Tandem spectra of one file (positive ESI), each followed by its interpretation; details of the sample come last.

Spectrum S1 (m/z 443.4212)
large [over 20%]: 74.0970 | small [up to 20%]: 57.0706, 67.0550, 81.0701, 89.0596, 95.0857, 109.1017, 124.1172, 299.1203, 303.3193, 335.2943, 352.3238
Candidate ion formulas, none certain: C26H55N2O3+ (score 0.72, explains 55%). The first would be C26H54N2O3 as [M+H]+. If C26H55N2O3+: peaks explained: 95.0857 C7H11+, 74.0970 C4H12N+, 57.0706 C4H9+. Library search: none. It comes off at 308 s.

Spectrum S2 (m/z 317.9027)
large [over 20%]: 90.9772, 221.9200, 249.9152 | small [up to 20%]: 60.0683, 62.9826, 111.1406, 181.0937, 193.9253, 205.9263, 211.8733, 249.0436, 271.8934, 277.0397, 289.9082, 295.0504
Likely inorganic or metal-containing ion. It comes off at 455 s.

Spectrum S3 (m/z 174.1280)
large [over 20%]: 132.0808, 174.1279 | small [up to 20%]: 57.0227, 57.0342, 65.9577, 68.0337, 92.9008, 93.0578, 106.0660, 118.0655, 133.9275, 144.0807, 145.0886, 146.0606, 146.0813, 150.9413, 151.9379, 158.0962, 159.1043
Likely 2,2,4-Trimethyl-1,2-dihydroquinoline, CC1=CC(C)(C)Nc2ccccc21 or a close isomer (C12H15N, [M+H]+). It comes off at 118 s.
Chance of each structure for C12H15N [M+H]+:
- 0.37 2,2,4-Trimethyl-1,2-dihydroquinoline, CC1=CC(C)(C)Nc2ccccc21
- 0.63 none of these
Assigned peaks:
- m/z 93.0578 C6H7N+•
- m/z 106.0660 C7H8N+ loss of C5H8
- m/z 118.0655 C8H8N+ loss of C4H8
- m/z 132.0808 C9H10N+ loss of C3H6
- m/z 144.0807 C10H10N+ loss of C2H6
- m/z 145.0886 C10H11N+•
- m/z 158.0962 C11H12N+ loss of CH4
- m/z 159.1043 C11H13N+•
- m/z 174.1279 precursor

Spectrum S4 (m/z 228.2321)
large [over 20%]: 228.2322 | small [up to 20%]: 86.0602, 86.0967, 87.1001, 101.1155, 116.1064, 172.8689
Best ion formula, uncertain: C14H30NO+. This spectrum alone may not be enough to confirm it. It comes off at 155 s.
Assigned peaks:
- m/z 86.0602 C4H8NO+
- m/z 86.0967 C5H12N+
- m/z 116.1064 C6H14NO+
- m/z 228.2322 precursor

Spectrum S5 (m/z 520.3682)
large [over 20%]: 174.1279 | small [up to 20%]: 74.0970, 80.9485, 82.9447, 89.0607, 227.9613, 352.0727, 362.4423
Low-mass fragments fit 174.1279 C12H16N+, 74.0970 C4H12N+. Candidate ion formulas, none certain: C36H46N3+ (score 0.09, explains 52%). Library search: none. It comes off at 322 s.

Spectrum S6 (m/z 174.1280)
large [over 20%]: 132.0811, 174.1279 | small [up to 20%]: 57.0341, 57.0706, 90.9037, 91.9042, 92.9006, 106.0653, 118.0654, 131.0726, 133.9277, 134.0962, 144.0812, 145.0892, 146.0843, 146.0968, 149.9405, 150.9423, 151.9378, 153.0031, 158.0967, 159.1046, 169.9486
[M+H]+ of C12H15N, probably 2,2,4-Trimethyl-1,2-dihydroquinoline, CC1=CC(C)(C)Nc2ccccc21. Likely class: Quinolines and derivatives. It comes off at 302 s.
Chance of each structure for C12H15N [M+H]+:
- 0.80 2,2,4-Trimethyl-1,2-dihydroquinoline, CC1=CC(C)(C)Nc2ccccc21
- 0.20 none of these
Assigned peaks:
- m/z 57.0706 C4H9+
- m/z 106.0653 C7H8N+ loss of C5H8
- m/z 118.0654 C8H8N+ loss of C4H8
- m/z 132.0811 C9H10N+ loss of C3H6
- m/z 134.0962 C9H12N+ loss of C3H4
- m/z 144.0812 C10H10N+ loss of C2H6
- m/z 145.0892 C10H11N+•
- m/z 146.0968 C10H12N+ loss of C2H4
- m/z 158.0967 C11H12N+ loss of CH4
- m/z 159.1046 C11H13N+•
- m/z 174.1279 precursor

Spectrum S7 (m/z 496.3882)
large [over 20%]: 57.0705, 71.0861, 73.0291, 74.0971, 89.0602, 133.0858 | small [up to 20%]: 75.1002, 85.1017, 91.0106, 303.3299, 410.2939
Low-mass fragments fit 133.0858 C6H13O3+, 89.0602 C4H9O2+, 85.1017 C6H13+, 71.0861 C5H11+. Formula: undetermined. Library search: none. It comes off at 329 s.

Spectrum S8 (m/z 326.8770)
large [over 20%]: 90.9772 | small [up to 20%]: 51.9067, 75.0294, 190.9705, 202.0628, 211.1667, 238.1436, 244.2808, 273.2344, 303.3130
Reads as salt cluster ion (C2H4O4Cl2F3Na3K+). This scan alone may not settle the call. It comes off at 415 s.

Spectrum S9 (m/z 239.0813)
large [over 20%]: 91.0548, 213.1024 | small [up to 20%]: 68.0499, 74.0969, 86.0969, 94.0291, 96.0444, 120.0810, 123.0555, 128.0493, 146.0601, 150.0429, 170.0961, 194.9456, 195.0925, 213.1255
Low-mass fragments fit 146.0601 C9H8NO+, 123.0555 C6H7N2O+, 120.0810 C8H10N+, 94.0291 C5H4NO+, 91.0548 C7H7+, 74.0969 C4H12N+. Formula: undetermined. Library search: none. It comes off at 44 s.

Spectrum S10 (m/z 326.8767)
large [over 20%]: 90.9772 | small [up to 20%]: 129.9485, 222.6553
Reads as salt cluster ion (C2H4O4Cl2F3Na3K+). This scan alone may not settle the call. It comes off at 403 s.

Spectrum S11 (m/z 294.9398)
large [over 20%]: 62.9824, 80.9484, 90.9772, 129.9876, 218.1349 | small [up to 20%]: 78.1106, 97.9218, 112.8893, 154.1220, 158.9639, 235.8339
Likely inorganic or metal-containing ion. It comes off at 362 s.

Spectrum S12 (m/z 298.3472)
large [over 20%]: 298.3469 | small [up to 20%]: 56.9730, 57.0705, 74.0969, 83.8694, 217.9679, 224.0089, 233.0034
Ion formula C20H44N+; adduct and structure open. It comes off at 422 s.

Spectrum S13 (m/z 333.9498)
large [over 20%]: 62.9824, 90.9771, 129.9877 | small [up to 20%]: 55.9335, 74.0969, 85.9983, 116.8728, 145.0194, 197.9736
Likely inorganic or metal-containing ion. It comes off at 412 s.

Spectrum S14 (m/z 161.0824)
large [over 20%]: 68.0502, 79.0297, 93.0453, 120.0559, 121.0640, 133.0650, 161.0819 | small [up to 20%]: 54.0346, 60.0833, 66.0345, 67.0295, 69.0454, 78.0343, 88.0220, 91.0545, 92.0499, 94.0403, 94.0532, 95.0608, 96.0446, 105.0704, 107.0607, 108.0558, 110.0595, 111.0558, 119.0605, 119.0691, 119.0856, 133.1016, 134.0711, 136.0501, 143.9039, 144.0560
Ion formula C8H9N4+; adduct and structure open. It comes off at 494 s.
Assigned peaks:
- m/z 54.0346 C3H4N+
- m/z 66.0345 C4H4N+ loss of C4H5N3
- m/z 67.0295 C3H3N2+ loss of C5H6N2
- m/z 68.0502 C4H6N+ loss of C4H3N3
- m/z 69.0454 C3H5N2+ loss of C5H4N2
- m/z 78.0343 C5H4N+ loss of C3H5N3
- m/z 79.0297 C4H3N2+ loss of C4H6N2
- m/z 92.0499 C6H6N+ loss of C2H3N3
- m/z 93.0453 C5H5N2+ loss of C3H4N2
- m/z 95.0608 C5H7N2+ loss of C3H2N2
- m/z 107.0607 C6H7N2+ loss of C2H2N2
- m/z 108.0558 C5H6N3+ loss of C3H3N
- m/z 119.0605 C7H7N2+ loss of CH2N2
- m/z 120.0559 C6H6N3+ loss of C2H3N
- m/z 121.0640 C6H7N3+•
- m/z 144.0560 C8H6N3+ loss of NH3
- m/z 161.0819 precursor

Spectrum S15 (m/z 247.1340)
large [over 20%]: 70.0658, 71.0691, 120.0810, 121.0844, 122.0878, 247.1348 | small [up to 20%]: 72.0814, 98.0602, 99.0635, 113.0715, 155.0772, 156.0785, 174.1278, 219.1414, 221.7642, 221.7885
Low-mass fragments fit 113.0715 C5H9N2O+, 98.0602 C5H8NO+, 72.0814 C4H10N+. Formula: undetermined. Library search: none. It comes off at 47 s.

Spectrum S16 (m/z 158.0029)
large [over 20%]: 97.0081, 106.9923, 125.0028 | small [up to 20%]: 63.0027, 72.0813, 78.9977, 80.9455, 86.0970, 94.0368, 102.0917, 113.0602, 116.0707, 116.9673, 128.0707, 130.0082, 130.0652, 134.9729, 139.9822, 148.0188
Formula: undetermined. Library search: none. It comes off at 114 s.

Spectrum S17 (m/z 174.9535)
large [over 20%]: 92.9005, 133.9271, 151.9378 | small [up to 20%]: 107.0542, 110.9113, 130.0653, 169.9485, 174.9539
Likely inorganic or metal-containing ion. It comes off at 476 s.

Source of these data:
Run type: blank
Dataset: ChemProp2-Xenobiotic Metabolism
Keywords: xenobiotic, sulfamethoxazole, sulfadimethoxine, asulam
